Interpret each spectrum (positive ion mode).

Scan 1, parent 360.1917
strong (>30%): 70.0674 116.0710 [C5H10NO2+] 120.0808 [C8H10N+] 217.1339 [C13H17N2O+ (C6H9NO3 lost)]
medium (5-30%): 129.1024 [C6H13N2O+] 167.0818 [C8H11N2O2+ (C11H15NO2 lost)] 213.1228 218.1352 245.1307 263.1400 [C14H19N2O3+ (C5H7NO lost)]
-> [M+H]+ of C19H25N3O4; probably Phe-Pro-Pro, NC(Cc1ccccc1)C(=O)N1CCCC1C(=O)N1CCCC1C(=O)O or a near isomer. Likely class: Polypeptides. Confidence 0.72. tR 165 s.
Ranked candidates for C19H25N3O4 [M+H]+: 72% Phe-Pro-Pro, NC(Cc1ccccc1)C(=O)N1CCCC1C(=O)N1CCCC1C(=O)O; 28% not listed

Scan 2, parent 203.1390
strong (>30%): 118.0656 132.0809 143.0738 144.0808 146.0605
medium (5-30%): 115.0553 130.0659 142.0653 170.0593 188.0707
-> Tentatively Ala-Leu, CC(C)CC(NC(=O)C(C)N)C(=O)O or a related isomer (C9H18N2O3, [M+H]+). Much of the strong signal is not assigned to this ion. tR 45 s.

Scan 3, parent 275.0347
strong (>30%): 118.0653 [C8H8N+ (C3H5Cl2NO2 lost)] 130.0654 [C9H8N+ (C2H5Cl2NO2 lost)] 143.0730 [C10H9N+•] 145.0762 [C9H9N2+ (C2H4Cl2O2 lost)] 178.0415 [C10H9ClN+ (CH4ClNO2 lost)]
medium (5-30%): 131.0708 134.0838 [C8H10N2+•] 146.0823 147.0918 [C9H11N2+ (C2H2Cl2O2 lost)] 148.0765 [C9H10NO+ (C2H3Cl2NO lost)]
-> The ion is C11H13Cl2N2O2+. Confidence 0.93. tR 25 s.
Ranked candidates for C11H14Cl2N2O3 [M+H-H2O]+: 30% Alpha-n-dichloroacetyl-p-aminophenylserinol, Nc1ccc(C(O)C(CO)NC(=O)C(Cl)Cl)cc1; 70% not listed

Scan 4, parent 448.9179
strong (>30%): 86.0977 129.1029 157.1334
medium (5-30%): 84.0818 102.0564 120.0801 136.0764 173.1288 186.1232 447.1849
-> Small ions: 136.0764 C8H10NO+, 129.1029 C6H13N2O+, 84.0818 C5H10N+. Commonly read as 136.0764 (tyrosine immonium), 84.0818 (lysine or pipecolate immonium), though other structures fit. tR 152 s.

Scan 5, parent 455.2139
strong (>30%): 215.1401 [C10H19N2O3+]
medium (5-30%): 70.0675 84.0469 110.0718 [C5H8N3+] 129.1032 [C6H13N2O+] 136.0767 [C8H10NO+] 147.0746 167.0810 169.1347 [C9H17N2O+] 216.1447
-> Ion formula probably C20H31N4O8+. Confidence 0.86. tR 139 s.
Ranked candidates for C20H32N4O9 [M+H-H2O]+: 19% CC(C)C(NC(=O)C1CCCN1C(=O)C(CCC(=O)O)NC(=O)C(N)CCC(=O)O)C(=O)O (in silico); 81% not listed

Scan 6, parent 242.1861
strong (>30%): 84.0826 112.0769 [C6H10NO+ (C6H14N2O lost)] 113.1070 [C6H13N2+ (C6H11NO2 lost)] 141.1022 [C7H13N2O+ (C5H11NO lost)] 152.1445 [C10H18N+ (C2H6N2O2 lost)] 197.1649 [C11H21N2O+ (CH3NO lost)] 225.1591
medium (5-30%): 86.0969 [C5H12N+ (C7H12N2O2 lost)] 113.0332 242.1882 [C12H24N3O2+ (precursor)]
-> Ion C12H24N3O2+, likely [M+H]+ of C12H23N3O2; structure open. Confidence 0.83. tR 40 s.
Ranked candidates for C12H23N3O2 [M+H]+: 25% 3-(4-aminobutyl)-6-(2-methylpropyl)piperazine-2,5-dione, CC(C)CC1NC(=O)C(CCCCN)NC1=O; 6% 3-(4-aminobutyl)-6-[(2S)-butan-2-yl]piperazine-2,5-dione, CCC(C)C1NC(=O)C(CCCCN)NC1=O (in silico); 69% not listed

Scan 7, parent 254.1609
strong (>30%): 195.1129 [C10H15N2O2+ (CH5N3 lost)]
medium (5-30%): 98.0610 [C5H8NO+ (C6H12N4O lost)] 125.0717 [C6H9N2O+ (C5H11N3O lost)] 130.0656 [C9H8N+ (C2H12N4O2 lost)] 143.0728 145.0765 [C9H9N2+ (C2H11N3O2 lost)] 167.1178 [C9H15N2O+ (C2H5N3O lost)] 194.1292 [C10H16N3O+ (CH4N2O lost)] 196.1159 254.1608 [C11H20N5O2+ (precursor)]
-> Tentatively Verpacamide A, NC(N)=NCCCC1NC(=O)C2CCCN2C1=O or a related isomer (C11H19N5O2, [M+H]+). Likely class: Carboxylic acids and derivatives. Confidence 0.57. tR 24 s.
Ranked candidates for C11H19N5O2 [M+H]+: 57% Verpacamide A, NC(N)=NCCCC1NC(=O)C2CCCN2C1=O; 43% not listed

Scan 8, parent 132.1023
strong (>30%): 86.0977 [C5H12N+ (CH2O2 lost)]
medium (5-30%): 69.0724 84.0466 84.0824 87.1014
weak (<5%): 73.0318 73.0673 85.0845 103.0556 130.0653
-> Tentatively Leucine, CC(C)CC(N)C(=O)O or a related isomer (C6H13NO2, [M+H]+). Likely class: Carboxylic acids and derivatives. A better scan would help confirm this. Confidence 0.55. tR 22 s.
Ranked candidates for C6H13NO2 [M+H]+: 55% Leucine, CC(C)CC(N)C(=O)O; 8% Isoleucine, CCC(C)C(N)C(=O)O; 37% not listed

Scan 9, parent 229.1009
strong (>30%): 125.0708 [C6H9N2O+ (C4H8OS lost)] 181.0970 [C9H13N2O2+ (CH4S lost)]
medium (5-30%): 70.0669 84.0816 [C5H10N+ (C5H7NO2S lost)] 126.0754 153.1029 [C8H13N2O+ (C2H4OS lost)] 182.0982
weak (<5%): 110.0723 120.0803 143.0733
-> Tentatively cyclo(methionylpropyl), CSCCC1NC(=O)C2CCCN2C1=O or a related isomer (C10H16N2O2S, [M+H]+). Confidence 0.59. tR 137 s.
Ranked candidates for C10H16N2O2S [M+H]+: 59% cyclo(methionylpropyl), CSCCC1NC(=O)C2CCCN2C1=O; 41% not listed

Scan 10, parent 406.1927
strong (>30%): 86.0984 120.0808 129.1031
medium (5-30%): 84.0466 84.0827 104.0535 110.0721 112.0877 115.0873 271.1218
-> Small ions: 129.1031 C6H13N2O+, 120.0808 C8H10N+, 115.0873 C5H11N2O+. Commonly read as 120.0808 (phenylalanine immonium), though other structures fit. tR 165 s.

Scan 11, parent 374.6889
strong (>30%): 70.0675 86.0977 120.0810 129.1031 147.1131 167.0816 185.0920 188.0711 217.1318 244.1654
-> Small ions: 147.1131 C6H15N2O2+, 129.1031 C6H13N2O+, 120.0810 C8H10N+. Commonly read as 120.0810 (phenylalanine immonium), though other structures fit. tR 180 s.

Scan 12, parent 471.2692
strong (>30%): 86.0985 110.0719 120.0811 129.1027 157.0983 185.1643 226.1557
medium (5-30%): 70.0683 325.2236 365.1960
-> Small ions: 129.1027 C6H13N2O+, 120.0811 C8H10N+. Commonly read as 120.0811 (phenylalanine immonium), though other structures fit. tR 159 s.

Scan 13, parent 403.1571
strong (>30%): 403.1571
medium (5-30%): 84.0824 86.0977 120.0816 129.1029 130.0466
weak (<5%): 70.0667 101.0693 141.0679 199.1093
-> Small ions: 129.1029 C6H13N2O+, 120.0816 C8H10N+. Commonly read as 120.0816 (phenylalanine immonium), though other structures fit. tR 143 s.

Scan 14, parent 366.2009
strong (>30%): 86.0976 [C5H12N+] 120.0814 [C8H10N+] 129.1019 [C6H13N2O+]
medium (5-30%): 84.0811 [C5H10N+] 103.0542 [C8H7+] 110.0726 [C5H8N3+] 121.0847 136.0771 [C8H10NO+] 216.1331 233.1619
-> Ion C18H28N3O5+, likely [M+H]+ of C18H27N3O5; structure open. Likely class: Polypeptides. Confidence 0.91. tR 146 s.
Ranked candidates for C18H27N3O5 [M+H]+: 7% Phe-Leu-Ser, CC(C)CC(NC(=O)C(N)Cc1ccccc1)C(=O)NC(CO)C(=O)O; 5% Phe-Ile-Ser, CCC(C)C(NC(=O)C(N)Cc1ccccc1)C(=O)NC(CO)C(=O)O; 88% not listed

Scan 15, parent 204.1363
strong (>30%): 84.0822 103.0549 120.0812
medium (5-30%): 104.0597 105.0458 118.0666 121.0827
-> Unassigned. tR 179 s.

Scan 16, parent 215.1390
strong (>30%): 70.0676 116.0709 [C5H10NO2+ (C5H9NO lost)]
medium (5-30%): 72.0835 84.0837 84.9618 110.0724
weak (<5%): 71.0702 120.0802 125.0685 127.0853
-> Ion formula probably C10H19N2O3+. The call may need more than this one scan. Confidence 0.81. tR 27 s.

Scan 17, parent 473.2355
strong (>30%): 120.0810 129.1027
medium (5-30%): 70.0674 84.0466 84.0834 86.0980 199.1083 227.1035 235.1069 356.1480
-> Small ions: 129.1027 C6H13N2O+, 120.0810 C8H10N+. Commonly read as 120.0810 (phenylalanine immonium), though other structures fit. tR 155 s.

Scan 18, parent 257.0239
strong (>30%): 130.0655 [C9H8N+ (C2H3Cl2NO lost)] 143.0732 [C10H9N+•] 145.0762 [C9H9N2+ (C2H2Cl2O lost)] 178.0423 [C10H9ClN+ (CH2ClNO lost)]
medium (5-30%): 118.0659 [C8H8N+ (C3H3Cl2NO lost)] 131.0710 146.0831 148.0751 195.1134 196.1159
-> Ion formula probably C11H11Cl2N2O+. Confidence 0.84. tR 24 s.

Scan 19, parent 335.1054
strong (>30%): 120.0812 [C8H10N+] 289.1006 [C15H17N2O2S+ (CH2O2 lost)] 335.1064 [C16H19N2O4S+ (precursor)]
medium (5-30%): 110.0719 128.0537 [C6H10NS+] 129.1022 [C6H13N2O+] 159.0922 [C10H11N2+ (C6H8O4S lost)] 160.0429 [C6H10NO2S+ (C10H9NO2 lost)] 173.0496 176.0703
-> Ion C16H19N2O4S+, likely [M+H]+ of C16H18N2O4S; structure open. Confidence 0.79. tR 167 s.
Ranked candidates for C16H18N2O4S [M+H]+: 9% Penicillin G, CC1(C)SC2C(NC(=O)Cc3ccccc3)C(=O)N2C1C(=O)O; 6% benzylpenillic acid, CC1(C)SC2C(C(=O)O)N=C(Cc3ccccc3)N2C1C(=O)O; 85% not listed

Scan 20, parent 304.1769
strong (>30%): 102.0930 217.1320 [C11H15N5+•] 245.1276 [C12H15N5O+•]
medium (5-30%): 98.0598 [C5H8NO+] 110.0709 [C5H8N3+ (C10H14N2O2 lost)] 120.0816 [C8H10N+ (C7H12N4O2 lost)] 123.1172 [C9H15+ (C6H7N5O2 lost)] 200.1066 [C11H12N4+•] 246.1289 304.1755 [C15H22N5O2+ (precursor)]
-> [M+H]+ of C15H21N5O2; probably N=C(N)NCCCC1NC(=O)C(Cc2ccccc2)NC1=O or a near isomer. Likely class: Carboxylic acids and derivatives. Confidence 0.74. tR 53 s.
Ranked candidates for C15H21N5O2 [M+H]+: 74% N=C(N)NCCCC1NC(=O)C(Cc2ccccc2)NC1=O; 26% not listed

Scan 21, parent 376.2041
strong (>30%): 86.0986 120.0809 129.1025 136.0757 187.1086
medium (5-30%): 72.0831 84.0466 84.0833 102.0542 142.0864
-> Small ions: 120.0809 C8H10N+. Commonly read as 120.0809 (phenylalanine immonium), though other structures fit. tR 157 s.

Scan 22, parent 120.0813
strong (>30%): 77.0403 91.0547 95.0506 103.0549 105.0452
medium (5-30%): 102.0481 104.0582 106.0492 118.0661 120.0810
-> The ion is C8H10N+. Possibly formed in the source. tR 27 s.

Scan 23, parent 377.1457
strong (>30%): 86.0974 [C5H12N+] 120.0810 [C8H10N+] 129.1025 [C6H13N2O+]
medium (5-30%): 84.0836 136.0760 [C8H10NO+] 159.0925 [C10H11N2+] 233.1653 [C14H21N2O+ (C3N2O5 lost)] 243.0870 [C11H15O6+ (C6H6N4 lost)] 267.1342 [C13H19N2O4+ (C4H2N2O2 lost)] 377.1440 [C17H21N4O6+ (precursor)]
-> Likely Riboflavin, Cc1cc2nc3c(=O)[nH]c(=O)nc-3n(CC(O)C(O)C(O)CO)c2cc1C (C17H20N4O6, [M+H]+). Likely class: Pteridines and derivatives. A better scan would help confirm this. Confidence 0.86. tR 168 s.
Ranked candidates for C17H20N4O6 [M+H]+: 86% Riboflavin, Cc1cc2nc3c(=O)[nH]c(=O)nc-3n(CC(O)C(O)C(O)CO)c2cc1C; 14% not listed

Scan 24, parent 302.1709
strong (>30%): 189.0871 [C7H13N2O4+ (C6H11NO lost)]
medium (5-30%): 84.0842 86.0614 [C4H8NO+] 86.0967 [C5H12N+] 102.0928 110.0713 [C5H8N3+ (C8H16O5 lost)] 116.0721 120.0800 129.1041 190.0894
-> Ion formula probably C13H24N3O5+. The call may need more than this one scan. Confidence 0.73. tR 28 s.
Ranked candidates for C13H23N3O5 [M+H]+: 28% Pro-Val-Ser, CC(C)C(NC(=O)C1CCCN1)C(=O)NC(CO)C(=O)O; 72% not listed

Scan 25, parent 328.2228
strong (>30%): 72.0836 86.0982 116.0712 [C5H10NO2+] 185.1653 [C10H21N2O+ (C6H9NO3 lost)]
medium (5-30%): 70.0677 84.0821 110.0742 120.0813 [C8H10N+] 129.1022 [C6H13N2O+ (C10H17NO3 lost)] 183.1496 [C10H19N2O+ (C6H11NO3 lost)]
-> Ion formula probably C16H30N3O4+. The call may need more than this one scan. Confidence 0.62. tR 147 s.
Ranked candidates for C16H29N3O4 [M+H]+: 16% Diprotin B, CC(C)CC(NC(=O)C1CCCN1C(=O)C(N)C(C)C)C(=O)O; 14% CCC(C)C(NC(=O)C1CCCN1C(=O)C(N)C(C)C)C(=O)O; 70% not listed

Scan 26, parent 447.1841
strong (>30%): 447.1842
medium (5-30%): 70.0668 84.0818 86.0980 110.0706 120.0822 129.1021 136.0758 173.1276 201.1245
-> Small ions: 84.0818 C5H10N+. Commonly read as 84.0818 (lysine or pipecolate immonium), though other structures fit. tR 159 s.

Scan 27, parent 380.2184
strong (>30%): 120.0814 [C8H10N+]
medium (5-30%): 86.0971 [C5H12N+] 110.0725 [C5H8N3+] 121.0851 129.1033 [C6H13N2O+] 136.0768 [C8H10NO+] 159.1122 233.1644 249.1226 267.1351 [C13H19N2O4+ (C6H11NO lost)]
-> Tentatively Leu-Phe-Thr, CC(C)CC(N)C(=O)NC(Cc1ccccc1)C(=O)NC(C(=O)O)C(C)O or a related isomer (C19H29N3O5, [M+H]+). Confidence 0.52. tR 169 s.
Ranked candidates for C19H29N3O5 [M+H]+: 14% Leu-Phe-Thr, CC(C)CC(N)C(=O)NC(Cc1ccccc1)C(=O)NC(C(=O)O)C(C)O; 4% Leu-Thr-Phe, CC(C)CC(N)C(=O)NC(C(=O)NC(Cc1ccccc1)C(=O)O)C(C)O; 3% Ile-Phe-Thr, CCC(C)C(N)C(=O)NC(Cc1ccccc1)C(=O)NC(C(=O)O)C(C)O; 79% not listed

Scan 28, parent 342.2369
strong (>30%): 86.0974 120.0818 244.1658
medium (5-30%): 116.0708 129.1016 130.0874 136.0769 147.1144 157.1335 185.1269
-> Small ions: 136.0769 C8H10NO+, 130.0874 C6H12NO2+, 120.0818 C8H10N+, 116.0708 C5H10NO2+, 86.0974 C5H12N+. Commonly read as 136.0769 (tyrosine immonium), 120.0818 (phenylalanine immonium), 86.0974 (leucine or isoleucine immonium), though other structures fit. tR 178 s.

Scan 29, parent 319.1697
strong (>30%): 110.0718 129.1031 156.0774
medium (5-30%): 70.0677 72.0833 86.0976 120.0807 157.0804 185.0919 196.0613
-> Small ions: 129.1031 C6H13N2O+, 120.0807 C8H10N+, 110.0718 C5H8N3+. Commonly read as 110.0718 (histidine immonium), though other structures fit. tR 150 s.

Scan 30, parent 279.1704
strong (>30%): 120.0811 [C8H10N+ (C7H13NO3 lost)]
medium (5-30%): 86.0975 [C5H12N+ (C10H11NO3 lost)] 103.0551 [C8H7+ (C7H16N2O3 lost)] 121.0847 123.1163 129.1030 [C6H13N2O+ (C9H10O2 lost)] 145.0485 202.1057
weak (<5%): 84.0824 115.0394
-> Ion formula probably C15H23N2O3+. The call may need more than this one scan. Confidence 0.67. tR 180 s.
Ranked candidates for C15H22N2O3 [M+H]+: 22% H-Ile-Phe, CCC(C)C(N)C(=O)NC(Cc1ccccc1)C(=O)O; 14% H-Leu-Phe-OH, CC(C)CC(N)C(=O)NC(Cc1ccccc1)C(=O)O; 64% not listed

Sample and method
Study organism: Mus musculus
Instrument: impact
Preparation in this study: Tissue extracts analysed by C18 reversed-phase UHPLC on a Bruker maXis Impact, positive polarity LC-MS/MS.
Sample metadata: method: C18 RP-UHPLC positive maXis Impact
